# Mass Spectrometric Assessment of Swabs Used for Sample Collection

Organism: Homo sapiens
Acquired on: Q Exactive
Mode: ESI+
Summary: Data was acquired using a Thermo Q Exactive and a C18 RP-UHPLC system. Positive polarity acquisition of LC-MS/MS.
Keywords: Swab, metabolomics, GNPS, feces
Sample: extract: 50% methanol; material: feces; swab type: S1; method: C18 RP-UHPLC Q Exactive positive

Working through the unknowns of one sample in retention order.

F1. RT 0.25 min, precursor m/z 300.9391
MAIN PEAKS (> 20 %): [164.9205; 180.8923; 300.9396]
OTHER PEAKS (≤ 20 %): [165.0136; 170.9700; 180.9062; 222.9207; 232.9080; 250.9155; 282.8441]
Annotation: Likely inorganic or metal-containing ion.

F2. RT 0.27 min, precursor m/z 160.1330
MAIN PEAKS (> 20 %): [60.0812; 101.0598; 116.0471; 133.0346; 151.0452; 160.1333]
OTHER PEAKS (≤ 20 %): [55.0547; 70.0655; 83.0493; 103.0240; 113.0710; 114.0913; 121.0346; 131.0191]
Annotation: Ion formula C8H18NO2+; adduct and structure open. A better scan would help confirm this.

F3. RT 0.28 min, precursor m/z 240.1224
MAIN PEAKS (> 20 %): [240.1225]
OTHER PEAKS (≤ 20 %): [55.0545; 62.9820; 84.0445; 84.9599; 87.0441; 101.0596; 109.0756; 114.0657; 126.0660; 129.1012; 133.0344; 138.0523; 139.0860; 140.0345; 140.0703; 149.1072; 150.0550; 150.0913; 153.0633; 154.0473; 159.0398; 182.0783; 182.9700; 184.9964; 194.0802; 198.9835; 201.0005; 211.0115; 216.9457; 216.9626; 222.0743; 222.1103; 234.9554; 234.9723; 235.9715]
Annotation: Ion formula C12H18NO4+; adduct and structure open. A better scan would help confirm this.

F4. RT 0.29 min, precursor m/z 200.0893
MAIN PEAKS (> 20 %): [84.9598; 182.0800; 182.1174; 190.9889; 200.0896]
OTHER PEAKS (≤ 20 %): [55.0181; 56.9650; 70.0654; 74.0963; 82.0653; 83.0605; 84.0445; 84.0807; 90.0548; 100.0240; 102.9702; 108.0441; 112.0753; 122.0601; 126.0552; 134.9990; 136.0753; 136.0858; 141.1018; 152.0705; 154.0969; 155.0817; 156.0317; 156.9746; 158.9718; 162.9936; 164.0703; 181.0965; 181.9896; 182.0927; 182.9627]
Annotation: Ion formula C7H15NNaO4+; adduct and structure open. This ion alone may not settle the call.

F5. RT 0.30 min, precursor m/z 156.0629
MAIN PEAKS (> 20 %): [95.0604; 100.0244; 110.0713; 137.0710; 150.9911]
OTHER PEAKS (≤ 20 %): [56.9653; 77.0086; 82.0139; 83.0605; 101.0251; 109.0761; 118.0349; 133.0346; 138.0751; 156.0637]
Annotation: By mass alone: 110.0713 C5H8N3+. Commonly read as 110.0713 (histidine immonium), though other structures fit. No formula scored well. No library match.

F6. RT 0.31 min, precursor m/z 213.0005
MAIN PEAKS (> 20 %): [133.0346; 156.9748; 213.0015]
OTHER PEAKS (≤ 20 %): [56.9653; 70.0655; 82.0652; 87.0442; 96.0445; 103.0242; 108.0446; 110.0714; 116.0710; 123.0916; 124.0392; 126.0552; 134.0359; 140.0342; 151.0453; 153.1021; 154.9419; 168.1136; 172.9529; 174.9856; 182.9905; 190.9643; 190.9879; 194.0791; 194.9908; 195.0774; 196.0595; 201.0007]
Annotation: Mass differences fit CH2O to 182.9905, HPO3 to 133.0346. No formula scored well. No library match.

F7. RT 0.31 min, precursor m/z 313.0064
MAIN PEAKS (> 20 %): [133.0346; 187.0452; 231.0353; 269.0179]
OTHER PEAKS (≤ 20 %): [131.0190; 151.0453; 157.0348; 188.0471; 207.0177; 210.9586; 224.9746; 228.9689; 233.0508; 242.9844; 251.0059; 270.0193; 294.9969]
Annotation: Mass differences fit H2O to 294.9969, CO2 to 269.0179. No formula scored well. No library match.

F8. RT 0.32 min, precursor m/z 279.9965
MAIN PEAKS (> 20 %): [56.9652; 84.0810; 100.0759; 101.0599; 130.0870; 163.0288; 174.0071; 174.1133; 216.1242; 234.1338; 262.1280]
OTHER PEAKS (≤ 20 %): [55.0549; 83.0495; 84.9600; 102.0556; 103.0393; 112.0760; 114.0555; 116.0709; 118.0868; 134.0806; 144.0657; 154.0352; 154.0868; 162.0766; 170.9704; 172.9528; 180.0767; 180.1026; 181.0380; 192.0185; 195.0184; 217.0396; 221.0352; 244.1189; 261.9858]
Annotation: By mass alone: 103.0393 C4H7O3+, 55.0549 C4H7+. No formula scored well. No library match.

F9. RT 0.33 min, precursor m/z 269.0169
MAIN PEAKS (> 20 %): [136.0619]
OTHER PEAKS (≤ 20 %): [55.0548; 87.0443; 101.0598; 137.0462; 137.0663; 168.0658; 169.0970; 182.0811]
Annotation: By mass alone: 137.0462 C5H5N4O+, 136.0619 C5H6N5+, 87.0443 C4H7O2+. Commonly read as 136.0619 (protonated adenine), though other structures fit. No formula scored well. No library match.

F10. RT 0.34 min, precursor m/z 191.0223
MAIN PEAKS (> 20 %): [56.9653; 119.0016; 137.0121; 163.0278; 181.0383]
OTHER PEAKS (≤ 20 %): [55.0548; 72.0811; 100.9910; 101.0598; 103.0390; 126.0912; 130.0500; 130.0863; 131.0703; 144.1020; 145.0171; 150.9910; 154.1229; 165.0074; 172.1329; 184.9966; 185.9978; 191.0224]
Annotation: Probably not a sample metabolite as such: calcium adduct ion, CaC5H11O5+.

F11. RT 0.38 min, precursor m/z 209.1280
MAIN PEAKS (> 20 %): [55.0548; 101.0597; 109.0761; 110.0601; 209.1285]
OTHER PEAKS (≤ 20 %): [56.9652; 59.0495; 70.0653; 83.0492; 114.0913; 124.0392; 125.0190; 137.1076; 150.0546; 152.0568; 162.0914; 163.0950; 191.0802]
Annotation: Tentative composition C11H17N2O2+.
Annotated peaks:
  55.0548 C4H7+
  59.0495 C3H7O+
  70.0653 C4H8N+
  83.0492 C5H7O+
  101.0597 C5H9O2+
  109.0761 C6H9N2+
  110.0601 C6H8NO+
  114.0913 C6H12NO+
  124.0392 C6H6NO2+
  137.1076 C8H13N2+
  150.0546 C8H8NO2+
  162.0914 C10H12NO+
  209.1285 precursor

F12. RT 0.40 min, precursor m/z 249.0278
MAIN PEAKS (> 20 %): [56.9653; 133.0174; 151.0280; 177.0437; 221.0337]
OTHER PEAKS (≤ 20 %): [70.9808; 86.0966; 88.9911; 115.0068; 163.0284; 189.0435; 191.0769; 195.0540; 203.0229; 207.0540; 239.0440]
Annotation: Probably not a sample metabolite as such: calcium adduct ion, CaC7H13O7+.

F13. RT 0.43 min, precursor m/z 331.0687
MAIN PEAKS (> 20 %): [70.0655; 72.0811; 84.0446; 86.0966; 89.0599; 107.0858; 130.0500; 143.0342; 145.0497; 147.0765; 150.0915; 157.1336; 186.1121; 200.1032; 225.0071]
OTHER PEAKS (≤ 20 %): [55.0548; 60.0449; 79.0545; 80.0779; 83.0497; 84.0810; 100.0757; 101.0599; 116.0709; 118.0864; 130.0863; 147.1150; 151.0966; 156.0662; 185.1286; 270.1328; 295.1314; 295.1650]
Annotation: Formula candidates: C12H16N2O7P+, score 0.58; C13H16ClN2O6+, score 0.34. Top candidate: [M+H]+ of C12H15N2O7P. Under C12H16N2O7P+: assigned ions: 225.0071 C8H6N2O4P+, 186.1121 C9H16NO3+, 156.0662 C7H10NO3+, 150.0915 C9H12NO+, 147.0765 C5H11N2O3+, 145.0497 C6H9O4+, 143.0342 C6H7O4+, 130.0863 C6H12NO2+, 130.0500 C5H8NO3+, 118.0864 C5H12NO2+, 116.0709 C5H10NO2+, 107.0858 C8H11+, 101.0599 C5H9O2+, 100.0757 C5H10NO+, 89.0599 C4H9O2+, 86.0966 C5H12N+, 84.0810 C5H10N+, 84.0446 C4H6NO+, 83.0497 C5H7O+, 79.0545 C6H7+, 72.0811 C4H10N+, 70.0655 C4H8N+, 60.0449 C2H6NO+, 55.0548 C4H7+. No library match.

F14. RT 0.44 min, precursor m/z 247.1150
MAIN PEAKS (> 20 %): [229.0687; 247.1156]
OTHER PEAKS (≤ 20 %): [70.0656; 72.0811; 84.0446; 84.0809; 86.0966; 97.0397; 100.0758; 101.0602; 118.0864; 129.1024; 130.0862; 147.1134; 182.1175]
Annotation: By mass alone: 130.0862 C6H12NO2+, 129.1024 C6H13N2O+, 118.0864 C5H12NO2+, 100.0758 C5H10NO+, 97.0397 C4H5N2O+, 86.0966 C5H12N+, 84.0809 C5H10N+, 84.0446 C4H6NO+, 72.0811 C4H10N+, 70.0656 C4H8N+. Commonly read as 86.0966 (leucine or isoleucine immonium), 84.0809 (lysine or pipecolate immonium), though other structures fit. No formula scored well. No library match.

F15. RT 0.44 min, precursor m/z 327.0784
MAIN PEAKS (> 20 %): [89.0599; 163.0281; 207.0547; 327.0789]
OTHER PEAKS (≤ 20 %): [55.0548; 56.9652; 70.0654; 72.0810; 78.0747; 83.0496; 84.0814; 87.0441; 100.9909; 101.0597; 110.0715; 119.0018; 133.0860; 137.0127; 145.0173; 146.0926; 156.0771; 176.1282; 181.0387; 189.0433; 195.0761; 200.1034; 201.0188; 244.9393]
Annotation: By mass alone: 110.0715 C5H8N3+, 101.0597 C5H9O2+, 89.0599 C4H9O2+, 87.0441 C4H7O2+, 84.0814 C5H10N+, 83.0496 C5H7O+, 72.0810 C4H10N+, 70.0654 C4H8N+, 55.0548 C4H7+. Commonly read as 89.0599 (polyethylene glycol unit), 84.0814 (lysine or pipecolate immonium), 70.0654 (proline immonium), though other structures fit. No formula scored well. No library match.
